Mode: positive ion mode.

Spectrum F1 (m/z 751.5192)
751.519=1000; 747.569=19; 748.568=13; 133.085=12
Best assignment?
Composition C37H76NaO13+; not identified further. Another ion of the same compound would help confirm this. Elutes at 6.5 min.

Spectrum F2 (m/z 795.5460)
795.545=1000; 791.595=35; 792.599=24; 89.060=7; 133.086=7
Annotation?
Best ion formula, uncertain: C39H80NaO14+. Another ion of the same compound would help confirm this. Elutes at 6.5 min.

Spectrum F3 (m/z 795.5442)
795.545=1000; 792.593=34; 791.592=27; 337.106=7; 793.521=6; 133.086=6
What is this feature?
Best ion formula, uncertain: C39H80NaO14+. Another ion of the same compound would help confirm this. Elutes at 6.5 min.

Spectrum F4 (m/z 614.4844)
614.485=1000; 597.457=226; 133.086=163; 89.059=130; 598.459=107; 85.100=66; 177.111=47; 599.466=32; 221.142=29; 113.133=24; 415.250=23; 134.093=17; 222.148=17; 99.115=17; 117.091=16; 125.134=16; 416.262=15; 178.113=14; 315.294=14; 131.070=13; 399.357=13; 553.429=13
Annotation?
[M+NH4]+ of C31H64O10; a weak lead is CCCCCCCCCCCCCOCCOCCOCCOCCOCCOCCOCCOCCOCCO or something close to it. Estimated probability 0.51. Elutes at 6.5 min.
Peak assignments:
- 614.485 precursor
- 597.457 C31H65O10+ (loss of NH3)
- 553.429 C29H61O9+ (loss of C2H7NO)
- 222.148 C13H20NO2+
- 177.111 C8H17O4+
- 133.086 C6H13O3+
- 131.070 C6H11O3+
- 117.091 C6H13O2+
- 113.133 C8H17+
- 89.059 C4H9O2+
- 85.100 C6H13+
Ranked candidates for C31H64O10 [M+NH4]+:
- CCCCCCCCCCCCCOCCOCCOCCOCCOCCOCCOCCOCCOCCO: 37%
- CC(C)CCCCCCCCCCOCCOCCOCCOCCOCCOCCOCCOCCOCCO: 6%
- CCCCCCCCCCC(C)COCCOCCOCCOCCOCCOCCOCCOCCOCCO: 4%
- not listed: 53%

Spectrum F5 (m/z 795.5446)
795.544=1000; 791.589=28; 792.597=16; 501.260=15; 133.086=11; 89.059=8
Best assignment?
Best ion formula, uncertain: C39H80NaO14+. Another ion of the same compound would help confirm this. Elutes at 6.6 min.

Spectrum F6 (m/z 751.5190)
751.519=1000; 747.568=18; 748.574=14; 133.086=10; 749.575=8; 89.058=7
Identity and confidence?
Best ion formula, uncertain: C37H76NaO13+. Another ion of the same compound would help confirm this. Elutes at 6.5 min.

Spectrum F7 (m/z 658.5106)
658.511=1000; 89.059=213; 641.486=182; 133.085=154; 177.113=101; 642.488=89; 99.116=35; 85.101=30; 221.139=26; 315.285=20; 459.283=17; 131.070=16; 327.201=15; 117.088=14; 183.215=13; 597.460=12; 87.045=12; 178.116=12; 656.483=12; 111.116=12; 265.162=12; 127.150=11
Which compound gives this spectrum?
[M+NH4]+ of C33H68O11; a weak lead is C13-Alcohol-10-ethoxylate, CCCCCCCCCCCCCOCCOCCOCCOCCOCCOCCOCCOCCOCCOCCO or something close to it. Estimated probability 0.52. Elutes at 6.5 min.
Peak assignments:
- 658.511 precursor
- 641.486 C33H69O11+ (loss of NH3)
- 327.201 C14H31O8+
- 221.139 C10H21O5+
- 177.113 C8H17O4+
- 133.085 C6H13O3+
- 131.070 C6H11O3+
- 111.116 C8H15+
- 99.116 C7H15+
- 89.059 C4H9O2+
- 87.045 C4H7O2+
- 85.101 C6H13+
Ranked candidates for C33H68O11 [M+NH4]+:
- C13-Alcohol-10-ethoxylate, CCCCCCCCCCCCCOCCOCCOCCOCCOCCOCCOCCOCCOCCOCCO: 40%
- CC(C)CCCCCCCCCCOCCOCCOCCOCCOCCOCCOCCOCCOCCOCCO: 7%
- not listed: 53%

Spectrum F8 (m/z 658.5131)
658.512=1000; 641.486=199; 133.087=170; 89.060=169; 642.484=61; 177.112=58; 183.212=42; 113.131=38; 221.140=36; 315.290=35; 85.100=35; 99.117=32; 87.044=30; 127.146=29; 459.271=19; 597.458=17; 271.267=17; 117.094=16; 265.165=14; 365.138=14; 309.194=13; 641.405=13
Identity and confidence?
[M+NH4]+ of C33H68O11; a weak lead is C13-Alcohol-10-ethoxylate, CCCCCCCCCCCCCOCCOCCOCCOCCOCCOCCOCCOCCOCCOCCO or something close to it. Estimated probability 0.52. Elutes at 6.5 min.
Peak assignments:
- 658.512 precursor
- 641.486 C33H69O11+ (loss of NH3)
- 597.458 C31H65O10+ (loss of C2H7NO)
- 315.290 C19H39O3+
- 265.165 C12H25O6+
- 221.140 C13H19NO2+•
- 177.112 C8H17O4+
- 99.117 C7H15+
- 89.060 C4H9O2+
- 87.044 C4H7O2+
- 85.100 C6H13+
Ranked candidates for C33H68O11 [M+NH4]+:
- C13-Alcohol-10-ethoxylate, CCCCCCCCCCCCCOCCOCCOCCOCCOCCOCCOCCOCCOCCOCCO: 40%
- CC(C)CCCCCCCCCCOCCOCCOCCOCCOCCOCCOCCOCCOCCOCCO: 7%
- not listed: 53%

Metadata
Source: Homo sapiens
Acquired on: maXis
Material: feces
Dataset: Danone fermentation study
Accession: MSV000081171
